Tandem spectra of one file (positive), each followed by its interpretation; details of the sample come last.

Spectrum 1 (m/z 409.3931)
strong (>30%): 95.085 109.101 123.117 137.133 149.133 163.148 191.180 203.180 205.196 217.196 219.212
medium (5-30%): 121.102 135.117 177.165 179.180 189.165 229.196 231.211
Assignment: Low-mass fragments fit 137.133 C10H17+, 135.117 C10H15+, 121.102 C9H13+. No formula scored well. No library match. Retention time: 19.7 min.

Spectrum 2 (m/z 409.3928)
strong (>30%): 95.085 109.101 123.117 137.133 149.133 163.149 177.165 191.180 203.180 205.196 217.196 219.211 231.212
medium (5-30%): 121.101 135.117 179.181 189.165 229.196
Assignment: Low-mass fragments fit 163.149 C12H19+, 137.133 C10H17+, 135.117 C10H15+. No formula scored well. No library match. Retention time: 19.8 min.

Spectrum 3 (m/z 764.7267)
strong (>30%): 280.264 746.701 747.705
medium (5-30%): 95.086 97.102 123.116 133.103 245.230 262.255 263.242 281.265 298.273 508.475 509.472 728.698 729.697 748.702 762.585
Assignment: Neutral losses: NH3 to 747.705, 2 H2O to 728.698. Low-mass fragments fit 97.102 C7H13+, 95.086 C7H11+. No formula scored well. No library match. Retention time: 19.8 min.

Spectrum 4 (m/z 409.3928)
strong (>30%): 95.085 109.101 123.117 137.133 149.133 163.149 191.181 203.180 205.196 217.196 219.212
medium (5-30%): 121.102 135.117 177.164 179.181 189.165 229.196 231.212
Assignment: Low-mass fragments fit 163.149 C12H19+, 137.133 C10H17+, 135.117 C10H15+, 123.117 C9H15+, 121.102 C9H13+. No formula scored well. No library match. Retention time: 19.8 min.

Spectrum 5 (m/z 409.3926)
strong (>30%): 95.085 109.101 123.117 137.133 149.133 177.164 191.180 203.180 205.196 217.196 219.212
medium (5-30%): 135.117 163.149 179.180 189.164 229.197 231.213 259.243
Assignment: Low-mass fragments fit 163.149 C12H19+, 137.133 C10H17+. No formula scored well. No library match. Retention time: 19.8 min.

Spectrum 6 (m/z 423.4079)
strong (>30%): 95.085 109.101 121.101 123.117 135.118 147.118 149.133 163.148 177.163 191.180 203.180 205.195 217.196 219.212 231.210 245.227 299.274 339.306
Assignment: Low-mass fragments fit 163.148 C12H19+, 135.118 C10H15+, 123.117 C9H15+. No formula scored well. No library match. Retention time: 19.8 min.

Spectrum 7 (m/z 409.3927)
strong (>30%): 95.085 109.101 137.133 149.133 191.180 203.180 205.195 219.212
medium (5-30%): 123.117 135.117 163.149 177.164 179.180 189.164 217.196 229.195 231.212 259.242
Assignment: Low-mass fragments fit 163.149 C12H19+, 135.117 C10H15+. No formula scored well. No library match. Retention time: 19.8 min.

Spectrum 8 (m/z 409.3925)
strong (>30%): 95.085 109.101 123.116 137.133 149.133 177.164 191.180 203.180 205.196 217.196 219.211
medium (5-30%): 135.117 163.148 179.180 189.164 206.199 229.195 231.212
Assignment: Low-mass fragments fit 163.148 C12H19+, 137.133 C10H17+. No formula scored well. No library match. Retention time: 19.8 min.

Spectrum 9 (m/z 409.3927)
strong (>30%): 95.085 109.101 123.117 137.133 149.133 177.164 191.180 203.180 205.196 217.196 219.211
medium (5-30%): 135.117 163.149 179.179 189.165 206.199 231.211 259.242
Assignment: Low-mass fragments fit 163.149 C12H19+. No formula scored well. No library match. Retention time: 19.8 min.

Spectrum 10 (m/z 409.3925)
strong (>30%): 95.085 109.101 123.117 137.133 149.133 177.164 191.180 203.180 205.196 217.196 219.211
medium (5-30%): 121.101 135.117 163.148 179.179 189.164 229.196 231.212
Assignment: Low-mass fragments fit 163.148 C12H19+, 137.133 C10H17+. No formula scored well. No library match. Retention time: 19.8 min.

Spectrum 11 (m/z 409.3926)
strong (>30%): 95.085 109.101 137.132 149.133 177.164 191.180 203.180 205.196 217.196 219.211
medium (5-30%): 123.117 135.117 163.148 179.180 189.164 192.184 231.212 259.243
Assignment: Low-mass fragments fit 135.117 C10H15+. No formula scored well. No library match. Retention time: 19.8 min.

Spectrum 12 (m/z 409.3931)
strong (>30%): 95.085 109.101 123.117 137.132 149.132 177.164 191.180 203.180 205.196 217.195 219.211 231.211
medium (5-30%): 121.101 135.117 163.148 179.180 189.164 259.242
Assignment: Low-mass fragments fit 163.148 C12H19+. No formula scored well. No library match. Retention time: 19.9 min.

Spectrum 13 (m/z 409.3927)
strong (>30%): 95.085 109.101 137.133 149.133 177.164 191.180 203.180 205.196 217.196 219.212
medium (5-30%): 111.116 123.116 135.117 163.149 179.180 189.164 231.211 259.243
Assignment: Low-mass fragments fit 163.149 C12H19+, 111.116 C8H15+. No formula scored well. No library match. Retention time: 19.9 min.

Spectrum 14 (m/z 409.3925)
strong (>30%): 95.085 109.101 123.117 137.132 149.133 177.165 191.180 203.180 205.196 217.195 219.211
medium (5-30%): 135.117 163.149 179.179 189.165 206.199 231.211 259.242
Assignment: Low-mass fragments fit 163.149 C12H19+. No formula scored well. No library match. Retention time: 19.9 min.

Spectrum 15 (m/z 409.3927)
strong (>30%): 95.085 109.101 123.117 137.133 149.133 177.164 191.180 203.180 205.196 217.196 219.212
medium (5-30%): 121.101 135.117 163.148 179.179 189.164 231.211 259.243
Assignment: Low-mass fragments fit 163.148 C12H19+. No formula scored well. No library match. Retention time: 19.9 min.

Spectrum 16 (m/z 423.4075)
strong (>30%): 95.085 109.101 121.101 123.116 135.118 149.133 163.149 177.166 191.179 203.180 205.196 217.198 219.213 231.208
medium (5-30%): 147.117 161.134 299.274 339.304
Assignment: Low-mass fragments fit 163.149 C12H19+, 135.118 C10H15+. No formula scored well. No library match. Retention time: 19.9 min.

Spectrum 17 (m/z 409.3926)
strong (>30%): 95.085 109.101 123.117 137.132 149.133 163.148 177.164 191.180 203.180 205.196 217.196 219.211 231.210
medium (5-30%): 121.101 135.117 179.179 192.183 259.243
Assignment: Low-mass fragments fit 135.117 C10H15+. No formula scored well. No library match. Retention time: 19.9 min.

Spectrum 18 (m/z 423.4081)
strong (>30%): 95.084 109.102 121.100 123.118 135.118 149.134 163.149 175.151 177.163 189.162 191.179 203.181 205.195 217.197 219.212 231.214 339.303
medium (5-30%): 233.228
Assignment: Low-mass fragments fit 163.149 C12H19+, 135.118 C10H15+, 123.118 C9H15+, 109.102 C8H13+. No formula scored well. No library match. Retention time: 19.9 min.

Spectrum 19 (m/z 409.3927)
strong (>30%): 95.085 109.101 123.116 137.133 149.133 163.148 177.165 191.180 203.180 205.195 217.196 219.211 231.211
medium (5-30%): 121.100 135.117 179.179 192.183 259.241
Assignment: No formula scored well. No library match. Retention time: 19.9 min.

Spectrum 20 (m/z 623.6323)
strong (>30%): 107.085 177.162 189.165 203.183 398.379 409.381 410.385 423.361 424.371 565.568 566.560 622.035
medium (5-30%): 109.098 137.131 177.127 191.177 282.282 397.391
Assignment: No formula scored well. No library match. Retention time: 19.9 min.

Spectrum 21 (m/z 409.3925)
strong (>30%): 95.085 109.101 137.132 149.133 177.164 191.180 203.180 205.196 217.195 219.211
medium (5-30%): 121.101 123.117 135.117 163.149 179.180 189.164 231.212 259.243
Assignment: Low-mass fragments fit 163.149 C12H19+, 135.117 C10H15+. No formula scored well. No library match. Retention time: 20.0 min.

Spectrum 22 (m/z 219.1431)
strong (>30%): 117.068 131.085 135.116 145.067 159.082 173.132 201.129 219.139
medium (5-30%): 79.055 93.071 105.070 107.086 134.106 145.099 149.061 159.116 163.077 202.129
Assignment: No formula scored well. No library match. Retention time: 20.0 min.

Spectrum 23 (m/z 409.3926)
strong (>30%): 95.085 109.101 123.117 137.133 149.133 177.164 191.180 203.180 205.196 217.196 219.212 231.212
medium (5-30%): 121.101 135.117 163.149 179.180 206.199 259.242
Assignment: Low-mass fragments fit 163.149 C12H19+, 137.133 C10H17+. No formula scored well. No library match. Retention time: 20.0 min.

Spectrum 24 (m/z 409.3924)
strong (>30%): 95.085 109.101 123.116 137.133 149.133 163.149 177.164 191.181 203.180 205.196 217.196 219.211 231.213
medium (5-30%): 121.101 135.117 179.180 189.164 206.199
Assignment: Low-mass fragments fit 163.149 C12H19+, 137.133 C10H17+, 135.117 C10H15+. No formula scored well. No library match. Retention time: 20.0 min.

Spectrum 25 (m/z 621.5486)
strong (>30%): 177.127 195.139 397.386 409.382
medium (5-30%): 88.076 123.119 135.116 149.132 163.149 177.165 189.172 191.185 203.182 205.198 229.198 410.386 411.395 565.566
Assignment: Low-mass fragments fit 163.149 C12H19+, 88.076 C4H10NO+. No formula scored well. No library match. Retention time: 20.0 min.

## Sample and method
Organism or sample type: Euphorbia horrida
MS platform: Maxis II q-TOF
Preparation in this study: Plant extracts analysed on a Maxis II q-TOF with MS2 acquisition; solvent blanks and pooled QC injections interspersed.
Data set: Various plant parts
Tags: Euphorbia, LC-MS
